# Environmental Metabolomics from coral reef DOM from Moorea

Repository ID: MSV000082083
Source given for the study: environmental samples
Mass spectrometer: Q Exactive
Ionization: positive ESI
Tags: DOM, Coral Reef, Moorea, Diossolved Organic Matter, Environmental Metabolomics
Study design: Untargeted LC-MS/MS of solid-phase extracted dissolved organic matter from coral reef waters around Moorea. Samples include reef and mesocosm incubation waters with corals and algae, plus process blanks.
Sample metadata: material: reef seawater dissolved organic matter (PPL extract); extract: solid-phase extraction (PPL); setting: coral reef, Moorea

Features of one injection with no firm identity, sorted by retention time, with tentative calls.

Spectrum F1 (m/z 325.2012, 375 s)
strong (>30%): 81.0701 [C6H9+] 93.0700 [C7H9+] 107.0856 [C8H11+] 109.0650 [C7H9O+] 119.0858 [C9H11+] 145.1013 157.1013 [C12H13+] 159.1172 [C12H15+] 173.0964 [C12H13O+] 175.1120 [C12H15O+] 187.1120 215.1075 215.1430 [C15H19O+] 229.1228 [C15H17O2+ (C3H12O3 lost)] 247.1335 [C15H19O3+ (C3H10O2 lost)] 257.1541 [C17H21O2+ (CH8O3 lost)] 275.1283 307.1544
Tentative composition C18H29O5+. (p = 0.59)

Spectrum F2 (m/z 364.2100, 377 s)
strong (>30%): 101.0599 [C5H9O2+] 346.2026 [C20H28NO4+ (H2O lost)]
medium (5-30%): 99.0442 [C5H7O2+] 163.0757 [C10H11O2+] 177.0910 [C11H13O2+] 191.0706 [C11H11O3+] 205.0862 [C12H13O3+] 251.0909 [C13H15O5+] 265.1073 [C14H17O5+ (C6H13N lost)] 297.1337 328.1919 [C20H26NO3+ (2 H2O lost)] 364.2129 [C20H30NO5+ precursor]
weak (<5%): 109.0652 [C7H9O+] 237.1114 283.1177 297.0973 332.1869 [C19H26NO4+ (CH4O lost)] 347.1486
C20H30NO5+; most likely C20H29NO5 as [M+H]+. No structure assigned. (p = 0.70)

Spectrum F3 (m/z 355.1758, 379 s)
strong (>30%): 177.0912 [C11H13O2+] 195.1017 [C11H15O3+] 205.0861 [C12H13O3+] 223.0964 [C12H15O4+] 241.1227 [C16H17O2+] 255.1227 [C13H19O5+]
medium (5-30%): 131.0856 133.1012 [C10H13+] 149.0962 [C10H13O+] 159.0806 [C11H11O+] 195.1173 [C15H15+] 197.1326 [C15H17+] 213.1275 [C15H17O+] 243.1381 [C16H19O2+] 259.1329 [C16H19O3+ (C2H8O4 lost)] 261.1485 [C16H21O3+ (C2H6O4 lost)] 269.1172 [C17H17O3+ (CH10O4 lost)] 287.1277 [C17H19O4+ (CH8O3 lost)]
Tentative composition C18H27O7+. (p = 0.72)

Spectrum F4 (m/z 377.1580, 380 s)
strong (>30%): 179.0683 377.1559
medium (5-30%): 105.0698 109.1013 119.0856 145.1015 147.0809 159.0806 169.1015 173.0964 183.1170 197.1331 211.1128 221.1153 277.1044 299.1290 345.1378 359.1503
Fragments with one fitting formula: 169.1015 C13H13+, 119.0856 C9H11+, 109.1013 C8H13+, 105.0698 C8H9+. Formula candidates: C18H26NaO7+, score 0.14. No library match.

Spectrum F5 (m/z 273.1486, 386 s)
strong (>30%): 136.0759 145.1014 163.0757 [C10H11O2+] 213.1285 [C15H17O+ (C2H4O2 lost)] 255.1375 [C17H19O2+ (H2O lost)] 273.1502 [C17H21O3+ precursor]
medium (5-30%): 131.0856 135.0806 [C9H11O+] 143.0857 [C11H11+] 157.1014 [C12H13+] 173.0961 [C12H13O+] 185.1327 [C14H17+ (C3H4O3 lost)] 191.1071 [C12H15O2+ (C5H6O lost)] 195.1018 [C11H15O3+ (C6H6 lost)] 199.1487 [C15H19+ (C2H2O3 lost)] 209.0967 [C15H13O+ (C2H8O2 lost)] 223.0967 227.1437 [C16H19O+ (CH2O2 lost)]
Ion formula C17H21O3+; adduct and structure open. (p = 0.99)

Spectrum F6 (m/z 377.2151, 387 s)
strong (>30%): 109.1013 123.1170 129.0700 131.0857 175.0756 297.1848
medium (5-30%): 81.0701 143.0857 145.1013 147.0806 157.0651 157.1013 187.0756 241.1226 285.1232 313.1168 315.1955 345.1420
Formula candidates: C22H33O3S+, score 0.56. Under C22H33O3S+: assigned ions: 315.1955 C20H27O3+, 297.1848 C20H25O2+, 241.1226 C16H17O2+, 187.0756 C12H11O2+, 175.0756 C11H11O2+, 157.1013 C12H13+, 157.0651 C11H9O+, 147.0806 C10H11O+, 143.0857 C11H11+, 129.0700 C10H9+, 123.1170 C9H15+, 109.1013 C8H13+, 81.0701 C6H9+. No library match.

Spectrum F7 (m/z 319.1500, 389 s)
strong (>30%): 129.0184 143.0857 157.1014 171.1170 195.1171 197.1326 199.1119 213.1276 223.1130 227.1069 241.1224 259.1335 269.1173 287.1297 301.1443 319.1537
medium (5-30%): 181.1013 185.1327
Probably not a sample metabolite as such: calcium adduct ion, CaC13H29NO3S+. (p = 0.56)

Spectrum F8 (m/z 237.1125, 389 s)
strong (>30%): 107.0857 [C8H11+] 131.0857 133.1013 [C10H13+] 135.0806 [C9H11O+] 149.0963 [C10H13O+ (C3H4O3 lost)] 159.0807 [C11H11O+ (C2H6O3 lost)] 159.1171 [C12H15+ (CH2O4 lost)] 161.0963 [C11H13O+ (C2H4O3 lost)] 163.0756 [C10H11O2+ (C3H6O2 lost)] 163.1120 [C11H15O+ (C2H2O3 lost)] 177.0913 [C11H13O2+ (C2H4O2 lost)] 177.1273 205.0864 [C12H13O3+ (CH4O lost)] 209.1171 [C12H17O3+ (CO lost)] 219.1383 237.1109 [C13H17O4+ precursor]
medium (5-30%): 93.0701 [C7H9+] 121.1013 [C9H13+]
Ion formula C13H17O4+; adduct and structure open. (p = 1.00)

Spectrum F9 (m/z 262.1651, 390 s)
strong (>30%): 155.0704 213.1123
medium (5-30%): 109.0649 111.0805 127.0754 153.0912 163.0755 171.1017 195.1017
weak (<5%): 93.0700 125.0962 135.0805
C12H24NO5+; most likely C12H20O5 as [M+NH4]+. No structure assigned. Some main peaks are unassigned, so the spectrum may be mixed.

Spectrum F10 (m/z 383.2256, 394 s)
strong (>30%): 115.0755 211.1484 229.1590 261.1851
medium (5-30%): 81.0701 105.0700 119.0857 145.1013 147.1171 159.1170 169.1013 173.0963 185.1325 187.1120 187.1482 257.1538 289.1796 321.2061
Fragments with one fitting formula: 169.1013 C13H13+, 159.1170 C12H15+, 147.1171 C11H15+, 119.0857 C9H11+, 115.0755 C6H11O2+, 105.0700 C8H9+, 81.0701 C6H9+. Formula candidates: C21H35O4S+, score 0.31. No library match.

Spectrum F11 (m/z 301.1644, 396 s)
strong (>30%): 149.0963 [C10H13O+] 177.0912 191.1068 [C12H15O2+] 205.0862 [C12H13O3+ (C3H12O3 lost)] 209.1171 [C12H17O3+ (C3H8O3 lost)] 237.1123 [C13H17O4+ (C2H8O2 lost)]
medium (5-30%): 105.0699 [C8H9+] 107.0856 [C8H11+] 117.0700 [C9H9+] 119.0857 [C9H11+] 131.0856 133.1013 [C10H13+] 135.0805 [C9H11O+] 159.0807 [C11H11O+] 161.0964 [C11H13O+] 163.0755 [C10H11O2+] 187.0755 [C12H11O2+] 219.1017 [C13H15O3+ (C2H10O3 lost)]
C15H25O6+; most likely C15H24O6 as [M+H]+. No structure assigned. (p = 0.97)

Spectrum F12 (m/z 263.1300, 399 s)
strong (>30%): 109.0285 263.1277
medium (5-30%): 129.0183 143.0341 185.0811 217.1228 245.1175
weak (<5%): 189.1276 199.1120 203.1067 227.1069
Formula: undetermined. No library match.

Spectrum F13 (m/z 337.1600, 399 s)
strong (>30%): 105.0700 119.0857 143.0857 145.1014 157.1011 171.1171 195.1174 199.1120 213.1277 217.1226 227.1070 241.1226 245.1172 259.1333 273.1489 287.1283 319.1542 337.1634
Probably not a sample metabolite as such: calcium adduct ion, CaC13H31NO4S+. (p = 0.64)

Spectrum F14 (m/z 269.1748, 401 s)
strong (>30%): 111.0441 [C6H7O2+] 121.0649 [C8H9O+] 173.0963 [C12H13O+ (C3H12O3 lost)] 173.1326 [C13H17+ (C2H8O4 lost)] 177.1275 [C12H17O+ (C3H8O3 lost)] 191.1068 [C12H15O2+ (C3H10O2 lost)] 201.0912 219.1023 219.1379 [C14H19O2+ (CH6O2 lost)] 237.1123 251.1643 [C15H23O3+ (H2O lost)]
medium (5-30%): 93.0700 [C7H9+] 109.0649 [C7H9O+] 135.0805 [C9H11O+] 145.1013 159.0807 177.0914 191.1431 [C13H19O+ (C2H6O3 lost)]
C15H25O4+; most likely C15H24O4 as [M+H]+. No structure assigned. (p = 0.83)

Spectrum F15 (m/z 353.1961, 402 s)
strong (>30%): 129.0184 [C5H5O4+] 130.0218 143.0341 [C6H7O4+] 144.0375 163.0756 [C10H11O2+] 185.0812 [C9H13O4+] 186.0845 218.1108
medium (5-30%): 135.0805 [C9H11O+] 171.0291 [C7H7O5+] 201.1275 [C14H17O+] 217.1073 [C10H17O5+] 229.1226 243.1384 [C16H19O2+] 261.1489 [C16H21O3+ (C3H8O3 lost)] 271.1335 [C17H19O3+ (C2H10O3 lost)] 303.1587 [C18H23O4+ (CH6O2 lost)] 353.1963 [C19H29O6+ precursor]
Tentative composition C19H29O6+. (p = 0.84)

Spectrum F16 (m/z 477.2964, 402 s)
strong (>30%): 109.1013 [C8H13+] 416.2437 [C24H34NO5+ (C2H7NO lost)] 477.2973 [C26H41N2O6+ precursor]
medium (5-30%): 81.0701 [C6H9+] 105.0700 [C8H9+] 143.0857 [C11H11+] 145.1013 157.1014 [C12H13+] 159.1170 [C12H15+] 183.1170 [C14H15+] 185.1325 [C14H17+] 187.1119 [C13H15O+] 195.1170 [C15H15+] 239.1797 [C18H23+] 338.2115 356.2224 [C22H30NO3+] 399.2648 [C24H35N2O3+ (C2H6O3 lost)] 459.2870 [C26H39N2O5+ (H2O lost)]
C26H41N2O6+; most likely C26H40N2O6 as [M+H]+. No structure assigned. (p = 0.81)

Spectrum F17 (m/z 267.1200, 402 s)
strong (>30%): 133.1013 [C10H13+] 161.0963 [C11H13O+] 179.1068 [C11H15O2+ (CH5NaO3 lost)] 189.1276 193.1225 [C12H17O2+ (H3NaO3 lost)] 217.1226
medium (5-30%): 105.0700 [C8H9+] 119.0856 [C9H11+] 147.0806 [C10H11O+] 161.1326 171.1170 175.0756 [C11H11O2+ (CH9NaO3 lost)] 175.1118 [C12H15O+ (H5NaO4 lost)] 203.0703 207.1017 [C12H15O3+ (H5NaO2 lost)] 207.1377 235.1331 249.1486
Tentative composition C12H20NaO5+. A better scan would help confirm this. (p = 0.62)

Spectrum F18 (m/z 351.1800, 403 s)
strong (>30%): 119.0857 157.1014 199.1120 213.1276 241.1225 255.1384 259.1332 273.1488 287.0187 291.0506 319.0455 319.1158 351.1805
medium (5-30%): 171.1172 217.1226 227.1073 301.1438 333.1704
Probably not a sample metabolite as such: calcium adduct ion, CaC13H31N2O6+. (p = 0.51)

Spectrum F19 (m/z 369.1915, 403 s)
strong (>30%): 99.0442 [C5H7O2+] 107.0857 [C8H11+] 119.0857 [C9H11+] 135.0805 [C9H11O+] 157.1014 [C12H13+] 163.0756 [C10H11O2+] 171.1168 [C13H15+] 199.1120 [C14H15O+] 203.1069 [C13H15O2+] 213.1277 217.1225 [C14H17O2+] 227.1071 241.1228 [C16H17O2+] 255.1383 [C17H19O2+] 259.1340 [C16H19O3+] 269.1173 [C17H17O3+] 273.1497 [C17H21O3+ (C2H8O4 lost)] 301.1437 [C18H21O4+ (CH8O3 lost)]
Tentative composition C19H29O7+. (p = 0.69)

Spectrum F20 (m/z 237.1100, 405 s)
strong (>30%): 93.0699 [C7H9+] 117.0700 [C9H9+] 131.0856 135.0805 [C9H11O+] 135.1169 [C10H15+] 159.0806 [C11H11O+ (H7NaO3 lost)] 159.1170 161.0962 [C11H13O+ (H5NaO3 lost)] 163.0755 [C10H11O2+ (CH7NaO2 lost)] 177.0912 [C11H13O2+ (H5NaO2 lost)] 177.1273 181.0862 [C10H13O3+ (CH5NaO lost)] 191.1067 219.1383 219.1733
medium (5-30%): 109.1013 [C8H13+] 149.0963 [C10H13O+ (CH5NaO3 lost)] 205.0860
Tentative composition C11H18NaO4+. This spectrum alone may not be enough to confirm it. (p = 0.68)

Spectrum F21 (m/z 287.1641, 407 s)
strong (>30%): 149.0963 [C10H13O+] 159.0807 [C11H11O+] 177.0912 [C11H13O2+] 205.0862 [C12H13O3+ (C6H10 lost)] 209.1171 [C12H17O3+ (C6H6 lost)] 213.1277 [C15H17O+ (C3H6O2 lost)] 227.1435 [C16H19O+ (C2H4O2 lost)] 237.1115 287.1648 [C18H23O3+ precursor]
medium (5-30%): 131.0856 135.0806 [C9H11O+] 163.0756 [C10H11O2+] 185.1327 [C14H17+] 187.0755 [C12H11O2+] 195.1172 [C15H15+ (C3H8O3 lost)] 209.1334 [C16H17+ (C2H6O3 lost)] 223.0962 255.1401
Ion formula C18H23O3+; adduct and structure open. (p = 0.97)

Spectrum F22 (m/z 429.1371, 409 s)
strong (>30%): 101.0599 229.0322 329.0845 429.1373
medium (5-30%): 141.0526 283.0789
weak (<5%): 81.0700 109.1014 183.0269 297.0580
Precursor loses C6H10O4 to 283.0789. Formula candidates: C17H26NaO11+, score 0.61. The first would be C17H26O11 as [M+Na]+. Under C17H26NaO11+: assigned ions: 329.0845 C12H18NaO9+, 283.0789 C11H16NaO7+, 229.0322 C7H10NaO7+, 141.0526 C5H10NaO3+, 101.0599 C5H9O2+. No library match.

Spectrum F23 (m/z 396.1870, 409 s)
strong (>30%): 99.0442 [C5H7O2+] 117.0548 [C5H9O3+] 129.0184 [C5H5O4+]
medium (5-30%): 85.0286 [C4H5O2+] 143.0342 [C6H7O4+] 185.0812 [C9H13O4+] 217.1069 [C10H17O5+] 343.1391 [C16H23O8+ (2 H2O + NH3 lost)] 343.1900 361.1572
weak (<5%): 273.1486 311.1639
C16H30NO10+; most likely C16H26O10 as [M+NH4]+. No structure assigned. (p = 0.90)

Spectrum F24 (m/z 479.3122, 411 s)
strong (>30%): 340.2275 479.3124 [C26H43N2O6+ precursor]
medium (5-30%): 81.0701 [C6H9+] 95.0856 [C7H11+] 109.1013 [C8H13+] 119.0856 [C9H11+] 145.1012 159.1170 [C12H15+] 197.1326 [C15H17+] 204.1022 [C12H14NO2+] 216.1021 [C13H14NO2+] 230.1177 [C14H16NO2+] 258.1490 [C16H20NO2+] 358.2381 [C22H32NO3+] 400.2488 [C24H34NO4+ (C2H9NO2 lost)] 401.2804 [C24H37N2O3+ (C2H6O3 lost)] 418.2591 [C24H36NO5+ (C2H7NO lost)] 461.3017 [C26H41N2O5+ (H2O lost)]
Tentative composition C26H43N2O6+. (p = 0.81)

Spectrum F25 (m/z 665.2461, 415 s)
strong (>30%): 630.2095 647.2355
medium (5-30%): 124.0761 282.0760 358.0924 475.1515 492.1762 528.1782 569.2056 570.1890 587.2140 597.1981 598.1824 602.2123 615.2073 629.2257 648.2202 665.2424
Precursor loses NH3 to 648.2202, H2O to 647.2355, H2O + NH3 to 630.2095, 2 H2O to 629.2257. Formula candidates: C33H37N4O11+, score 0.72. The first would be C33H36N4O11 as [M+H]+. Under C33H37N4O11+: fragment formulas: 648.2202 C33H34N3O11+, 647.2355 C33H35N4O10+, 630.2095 C33H32N3O10+, 629.2257 C33H33N4O9+, 615.2073 C32H31N4O9+, 602.2123 C32H32N3O9+, 598.1824 C32H28N3O9+, 597.1981 C32H29N4O8+, 587.2140 C31H31N4O8+, 570.1890 C31H28N3O8+, 569.2056 C31H29N4O7+, 528.1782 C29H26N3O7+, 492.1762 C26H26N3O7+, 475.1515 C26H23N2O7+, 358.0924 C18H16NO7+, 282.0760 C16H12NO4+, 124.0761 C7H10NO+. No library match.
